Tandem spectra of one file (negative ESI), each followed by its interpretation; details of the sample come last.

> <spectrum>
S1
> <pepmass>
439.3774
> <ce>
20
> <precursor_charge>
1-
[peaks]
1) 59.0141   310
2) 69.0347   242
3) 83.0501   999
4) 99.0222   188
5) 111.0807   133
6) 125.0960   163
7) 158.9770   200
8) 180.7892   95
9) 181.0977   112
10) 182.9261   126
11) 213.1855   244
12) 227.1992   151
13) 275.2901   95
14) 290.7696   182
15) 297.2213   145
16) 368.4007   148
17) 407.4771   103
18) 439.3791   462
Formula candidates: C27H51O4- (53% of fragment height). If right, neutral C27H52O4, [M-H]-. Under C27H51O4-: fragments: 227.1992 C14H27O2-, 213.1855 C13H25O2-, 125.0960 C8H13O-, 111.0807 C7H11O-, 83.0501 C5H7O-, 69.0347 C4H5O-, 59.0141 C2H3O2-. Elutes at 11.8 min.

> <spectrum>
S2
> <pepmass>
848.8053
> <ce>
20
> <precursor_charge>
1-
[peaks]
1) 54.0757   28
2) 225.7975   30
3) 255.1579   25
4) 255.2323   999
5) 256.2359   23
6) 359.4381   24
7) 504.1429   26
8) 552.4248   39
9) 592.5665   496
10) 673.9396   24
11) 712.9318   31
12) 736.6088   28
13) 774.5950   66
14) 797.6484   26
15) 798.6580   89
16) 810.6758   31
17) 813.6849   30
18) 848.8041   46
Best ion formula, uncertain: C54H106NO5-. Elutes at 11.9 min.
Assigned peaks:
848.8041 C54H106NO5- precursor
592.5665 C38H74NO3-
255.2323 C16H31O2-

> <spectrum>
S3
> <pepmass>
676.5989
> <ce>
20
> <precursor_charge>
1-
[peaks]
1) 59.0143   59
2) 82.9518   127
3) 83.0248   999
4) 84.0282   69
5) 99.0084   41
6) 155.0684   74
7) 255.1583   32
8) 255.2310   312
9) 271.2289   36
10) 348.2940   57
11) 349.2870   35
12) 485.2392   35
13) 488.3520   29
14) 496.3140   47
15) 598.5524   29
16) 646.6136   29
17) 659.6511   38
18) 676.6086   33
Fragments with one fitting formula: 83.0248 C3H3N2O-, 59.0143 C2H3O2-. Elutes at 11.9 min.

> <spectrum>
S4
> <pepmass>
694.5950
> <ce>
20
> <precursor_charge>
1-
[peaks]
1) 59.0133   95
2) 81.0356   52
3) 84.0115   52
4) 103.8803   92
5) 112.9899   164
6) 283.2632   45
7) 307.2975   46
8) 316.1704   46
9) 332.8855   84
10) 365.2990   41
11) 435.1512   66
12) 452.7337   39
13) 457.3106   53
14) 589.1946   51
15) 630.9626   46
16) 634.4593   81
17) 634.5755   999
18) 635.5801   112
Neutral losses: C2H4O2 to 634.5755. Fragments with one fitting formula: 59.0133 C2H3O2-. Elutes at 11.8 min.

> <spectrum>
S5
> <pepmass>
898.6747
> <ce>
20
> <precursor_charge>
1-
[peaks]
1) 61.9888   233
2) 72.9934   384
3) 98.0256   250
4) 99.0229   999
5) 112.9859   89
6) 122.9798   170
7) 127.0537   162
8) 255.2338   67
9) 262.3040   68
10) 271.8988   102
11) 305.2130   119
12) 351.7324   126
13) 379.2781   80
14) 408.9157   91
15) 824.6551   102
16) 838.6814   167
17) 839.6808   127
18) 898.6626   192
Fragments with one fitting formula: 98.0256 C4H4NO2-, 72.9934 C2HO3-. Elutes at 11.9 min.

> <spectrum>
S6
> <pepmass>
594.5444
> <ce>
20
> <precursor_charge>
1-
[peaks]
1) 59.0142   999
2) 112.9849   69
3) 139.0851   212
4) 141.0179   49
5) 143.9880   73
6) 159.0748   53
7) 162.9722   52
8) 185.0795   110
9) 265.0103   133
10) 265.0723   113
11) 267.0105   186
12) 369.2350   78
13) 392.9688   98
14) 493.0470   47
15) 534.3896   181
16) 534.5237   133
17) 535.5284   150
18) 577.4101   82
Neutral losses: C2H4O2 to 534.5237. Fragments with one fitting formula: 59.0142 C2H3O2-. Elutes at 11.7 min.

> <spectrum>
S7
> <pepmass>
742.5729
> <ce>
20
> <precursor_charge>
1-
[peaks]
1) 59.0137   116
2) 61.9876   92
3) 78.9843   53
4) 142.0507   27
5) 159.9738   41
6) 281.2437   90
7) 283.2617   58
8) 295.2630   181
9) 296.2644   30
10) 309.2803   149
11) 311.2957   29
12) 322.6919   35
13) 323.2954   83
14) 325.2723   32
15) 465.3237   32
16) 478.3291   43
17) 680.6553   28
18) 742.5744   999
Best ion formula, uncertain: C42H81NO7P-. Class: Glycerophospholipids. Elutes at 12.0 min.
Assigned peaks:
742.5744 C42H81NO7P- precursor
478.3291 C24H49NO6P-
325.2723 C20H37O3-
323.2954 C21H39O2-
311.2957 C20H39O2-
309.2803 C20H37O2-
295.2630 C19H35O2-
283.2617 C18H35O2-
142.0507 C6H8NO3-
59.0137 C2H3O2-

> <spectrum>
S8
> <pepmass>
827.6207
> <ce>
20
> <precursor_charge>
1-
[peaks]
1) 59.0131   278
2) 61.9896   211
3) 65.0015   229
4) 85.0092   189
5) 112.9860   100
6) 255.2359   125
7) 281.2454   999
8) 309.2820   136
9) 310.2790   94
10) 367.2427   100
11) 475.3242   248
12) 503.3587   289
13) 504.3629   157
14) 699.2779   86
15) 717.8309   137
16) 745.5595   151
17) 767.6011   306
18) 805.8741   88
Neutral losses: C2H4O2 to 767.6011. Fragments with one fitting formula: 59.0131 C2H3O2-. Elutes at 11.7 min.

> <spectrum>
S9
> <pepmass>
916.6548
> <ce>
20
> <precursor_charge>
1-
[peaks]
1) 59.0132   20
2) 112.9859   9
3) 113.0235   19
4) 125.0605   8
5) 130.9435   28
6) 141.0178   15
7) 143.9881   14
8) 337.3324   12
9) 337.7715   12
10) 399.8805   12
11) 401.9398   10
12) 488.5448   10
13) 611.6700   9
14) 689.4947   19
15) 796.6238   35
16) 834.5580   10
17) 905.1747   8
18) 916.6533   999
Fragments with one fitting formula: 59.0132 C2H3O2-. Elutes at 11.6 min.

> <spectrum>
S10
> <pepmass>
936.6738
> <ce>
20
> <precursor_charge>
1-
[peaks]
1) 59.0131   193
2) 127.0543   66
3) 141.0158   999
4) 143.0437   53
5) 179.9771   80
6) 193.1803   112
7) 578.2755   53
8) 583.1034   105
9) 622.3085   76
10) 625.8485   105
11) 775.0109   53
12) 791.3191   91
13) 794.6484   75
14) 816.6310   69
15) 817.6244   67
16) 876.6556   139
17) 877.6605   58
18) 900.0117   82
Best ion formula, uncertain: C51H95NNaO12-. Another ion of the same compound would help confirm this. Elutes at 11.8 min.
Assigned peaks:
141.0158 C4H6NaO4-
59.0131 C2H3O2-

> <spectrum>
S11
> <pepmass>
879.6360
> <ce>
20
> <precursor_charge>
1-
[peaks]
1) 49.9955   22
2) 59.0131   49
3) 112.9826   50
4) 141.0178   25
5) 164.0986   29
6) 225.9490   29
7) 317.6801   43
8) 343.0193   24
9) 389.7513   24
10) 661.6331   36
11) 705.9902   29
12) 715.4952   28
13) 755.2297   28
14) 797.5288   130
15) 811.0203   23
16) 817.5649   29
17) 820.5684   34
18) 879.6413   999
Neutral losses: C3H9N to 820.5684. Fragments with one fitting formula: 59.0131 C2H3O2-. Elutes at 11.5 min.

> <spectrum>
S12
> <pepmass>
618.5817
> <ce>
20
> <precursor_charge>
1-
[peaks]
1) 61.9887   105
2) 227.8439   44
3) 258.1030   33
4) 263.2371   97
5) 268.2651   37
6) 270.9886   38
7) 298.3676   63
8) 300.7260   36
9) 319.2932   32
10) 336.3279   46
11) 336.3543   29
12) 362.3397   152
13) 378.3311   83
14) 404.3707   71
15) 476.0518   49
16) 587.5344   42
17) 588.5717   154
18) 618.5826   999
Best ion formula, uncertain: C40H76NO3-. Elutes at 11.9 min.

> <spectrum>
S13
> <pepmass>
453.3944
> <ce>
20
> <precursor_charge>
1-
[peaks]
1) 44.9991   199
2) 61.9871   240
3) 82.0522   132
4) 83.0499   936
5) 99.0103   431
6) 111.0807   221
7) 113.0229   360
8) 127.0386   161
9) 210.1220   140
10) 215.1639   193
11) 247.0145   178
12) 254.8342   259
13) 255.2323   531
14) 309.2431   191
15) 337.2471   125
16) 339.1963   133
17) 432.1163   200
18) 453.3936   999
Best ion formula, uncertain: C28H53O4-. Elutes at 11.8 min.
Assigned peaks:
453.3936 C28H53O4- precursor
309.2431 C19H33O3- loss of C9H20O
255.2323 C16H31O2- loss of C12H22O2
215.1639 C12H23O3-
127.0386 C6H7O3-
113.0229 C5H5O3-
111.0807 C7H11O-
99.0103 C4H3O3-
83.0499 C5H7O-
44.9991 CHO2-

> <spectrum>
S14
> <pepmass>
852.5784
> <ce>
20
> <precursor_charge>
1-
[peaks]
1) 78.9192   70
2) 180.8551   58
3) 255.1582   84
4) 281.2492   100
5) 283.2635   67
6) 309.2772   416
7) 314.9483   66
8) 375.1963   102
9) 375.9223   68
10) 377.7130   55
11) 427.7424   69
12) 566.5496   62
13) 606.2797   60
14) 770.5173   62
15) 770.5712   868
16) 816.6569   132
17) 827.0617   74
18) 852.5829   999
C47H83NO10P-; most likely C46H82NO8P as [M+HCOO]-. No structure assigned. Class: Glycerophospholipids. The spectrum may be mixed. Elutes at 11.7 min.
Assigned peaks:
852.5829 C47H83NO10P- precursor
566.5496 C36H72NO3-
309.2772 C20H37O2-
283.2635 C18H35O2-
281.2492 C18H33O2-
255.1582 C14H23O4-

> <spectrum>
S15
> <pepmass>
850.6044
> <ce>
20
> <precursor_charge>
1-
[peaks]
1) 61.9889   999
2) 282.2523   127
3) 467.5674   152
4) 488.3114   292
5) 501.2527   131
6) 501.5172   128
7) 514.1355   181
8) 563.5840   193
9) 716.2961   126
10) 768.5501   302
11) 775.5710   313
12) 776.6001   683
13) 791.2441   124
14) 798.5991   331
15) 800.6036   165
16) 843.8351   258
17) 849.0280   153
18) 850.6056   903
Neutral losses: C2H2O3 to 776.6001, C2H5NO2 to 775.5710. Elutes at 11.6 min.

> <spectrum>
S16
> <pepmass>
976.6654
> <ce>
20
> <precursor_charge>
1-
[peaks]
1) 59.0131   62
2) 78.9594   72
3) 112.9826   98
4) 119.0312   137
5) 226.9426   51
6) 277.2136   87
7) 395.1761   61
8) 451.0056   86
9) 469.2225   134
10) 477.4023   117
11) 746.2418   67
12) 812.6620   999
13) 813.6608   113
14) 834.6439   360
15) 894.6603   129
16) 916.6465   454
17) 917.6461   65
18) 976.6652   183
Best ion formula, uncertain: C55H95NO11P-. Elutes at 12.0 min.

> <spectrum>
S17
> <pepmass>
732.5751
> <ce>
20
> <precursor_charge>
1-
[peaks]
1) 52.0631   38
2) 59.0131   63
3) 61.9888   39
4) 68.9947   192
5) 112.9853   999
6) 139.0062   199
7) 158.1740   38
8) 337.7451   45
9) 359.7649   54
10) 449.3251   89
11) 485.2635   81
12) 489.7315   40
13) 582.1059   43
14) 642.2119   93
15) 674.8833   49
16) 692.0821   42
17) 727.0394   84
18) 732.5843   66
Probably Cer 40:2;O2, C40H77NO3, as [M+CF3COO]-. Another ion of the same compound would help confirm this. Elutes at 11.9 min.
Assigned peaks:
449.3251 C25H44F3O3-
139.0062 C3H4FO5-
112.9853 C2F3O2-
68.9947 CF3-
59.0131 C2H3O2-

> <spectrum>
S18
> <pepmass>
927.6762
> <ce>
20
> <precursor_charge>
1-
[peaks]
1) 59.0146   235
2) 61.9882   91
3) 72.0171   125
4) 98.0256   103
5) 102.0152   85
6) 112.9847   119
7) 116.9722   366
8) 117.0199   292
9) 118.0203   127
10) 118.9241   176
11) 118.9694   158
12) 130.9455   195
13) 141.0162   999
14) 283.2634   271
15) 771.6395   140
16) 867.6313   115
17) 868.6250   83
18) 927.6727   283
Fragments with one fitting formula: 98.0256 C4H4NO2-, 59.0146 C2H3O2-. Elutes at 11.9 min.

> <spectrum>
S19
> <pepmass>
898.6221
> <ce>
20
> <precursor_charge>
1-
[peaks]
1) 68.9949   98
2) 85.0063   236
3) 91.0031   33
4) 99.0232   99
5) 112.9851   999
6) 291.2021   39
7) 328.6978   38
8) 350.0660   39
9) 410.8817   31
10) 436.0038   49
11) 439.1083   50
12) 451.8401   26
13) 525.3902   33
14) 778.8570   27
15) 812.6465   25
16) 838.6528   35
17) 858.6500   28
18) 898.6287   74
A weak lead: HexCer 39:1;O3, C45H87NO9, [M+CF3COO]-. Another ion of the same compound would help confirm this. Elutes at 11.7 min.
Assigned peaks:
898.6287 C47H87F3NO11- precursor
112.9851 C2F3O2-
68.9949 CF3-

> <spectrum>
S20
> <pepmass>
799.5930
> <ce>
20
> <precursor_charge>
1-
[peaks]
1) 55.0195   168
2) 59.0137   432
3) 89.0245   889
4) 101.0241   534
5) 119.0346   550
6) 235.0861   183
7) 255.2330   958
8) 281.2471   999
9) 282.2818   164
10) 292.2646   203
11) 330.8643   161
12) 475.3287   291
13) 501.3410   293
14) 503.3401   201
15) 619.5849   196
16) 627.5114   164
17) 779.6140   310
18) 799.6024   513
Fragments with one fitting formula: 59.0137 C2H3O2-, 55.0195 C3H3O-. The spectrum may be mixed. Elutes at 11.6 min.

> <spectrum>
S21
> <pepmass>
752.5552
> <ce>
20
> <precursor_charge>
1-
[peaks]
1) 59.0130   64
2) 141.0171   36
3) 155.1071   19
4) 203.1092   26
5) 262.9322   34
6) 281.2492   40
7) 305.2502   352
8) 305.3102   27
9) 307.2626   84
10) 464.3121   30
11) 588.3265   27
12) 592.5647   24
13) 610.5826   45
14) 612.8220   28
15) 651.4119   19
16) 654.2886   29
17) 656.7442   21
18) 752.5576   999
Best ion formula, uncertain: C43H79NO7P-. Elutes at 11.6 min.
Assigned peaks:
752.5576 C43H79NO7P- precursor
464.3121 C23H47NO6P-
307.2626 C20H35O2-
305.2502 C20H33O2-
281.2492 C18H33O2-
203.1092 C13H15O2-
155.1071 C9H15O2-
59.0130 C2H3O2-

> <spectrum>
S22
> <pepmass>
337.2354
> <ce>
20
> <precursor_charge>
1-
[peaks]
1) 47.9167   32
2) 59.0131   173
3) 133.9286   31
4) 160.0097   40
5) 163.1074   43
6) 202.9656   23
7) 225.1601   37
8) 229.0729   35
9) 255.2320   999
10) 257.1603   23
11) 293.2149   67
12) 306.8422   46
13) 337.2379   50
Fragments with one fitting formula: 59.0131 C2H3O2-. Formula candidates: C20H33O4- (49% of fragment height). Elutes at 11.8 min.

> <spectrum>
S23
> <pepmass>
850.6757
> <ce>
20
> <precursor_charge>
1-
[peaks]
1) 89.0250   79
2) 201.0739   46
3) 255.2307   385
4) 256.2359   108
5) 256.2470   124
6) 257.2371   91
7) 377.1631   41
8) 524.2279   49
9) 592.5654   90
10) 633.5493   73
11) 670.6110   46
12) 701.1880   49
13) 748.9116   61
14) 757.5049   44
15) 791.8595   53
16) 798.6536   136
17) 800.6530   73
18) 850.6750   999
Best ion formula, uncertain: C50H92NO9-. Another ion of the same compound would help confirm this. Elutes at 11.9 min.

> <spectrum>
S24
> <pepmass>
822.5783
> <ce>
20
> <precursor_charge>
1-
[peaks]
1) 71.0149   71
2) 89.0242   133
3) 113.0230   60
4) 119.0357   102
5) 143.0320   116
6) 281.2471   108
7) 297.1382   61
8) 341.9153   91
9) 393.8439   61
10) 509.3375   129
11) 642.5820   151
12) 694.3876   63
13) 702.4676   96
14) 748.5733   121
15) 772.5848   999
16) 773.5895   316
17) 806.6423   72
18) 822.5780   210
Fragments with one fitting formula: 71.0149 C3H3O2-. The spectrum may be mixed. Elutes at 11.6 min.

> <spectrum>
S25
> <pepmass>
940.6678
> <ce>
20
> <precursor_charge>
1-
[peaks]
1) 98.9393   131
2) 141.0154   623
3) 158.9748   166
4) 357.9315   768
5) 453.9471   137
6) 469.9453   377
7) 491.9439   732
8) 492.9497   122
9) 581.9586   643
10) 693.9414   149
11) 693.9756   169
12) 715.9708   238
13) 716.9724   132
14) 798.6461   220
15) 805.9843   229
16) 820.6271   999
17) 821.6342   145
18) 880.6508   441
Neutral losses: C2H4O2 to 880.6508. The spectrum may be mixed. Elutes at 11.6 min.

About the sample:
Species named by the depositors: Mesocricetus auratus
Mass spectrometer: Agilent 6545 QTOF
Sample: chromatography: Reversed phase; Agilent InfinityLab Poroshell 120 EC-C18 (100 x 3mm,2.7um); material: Brain
Data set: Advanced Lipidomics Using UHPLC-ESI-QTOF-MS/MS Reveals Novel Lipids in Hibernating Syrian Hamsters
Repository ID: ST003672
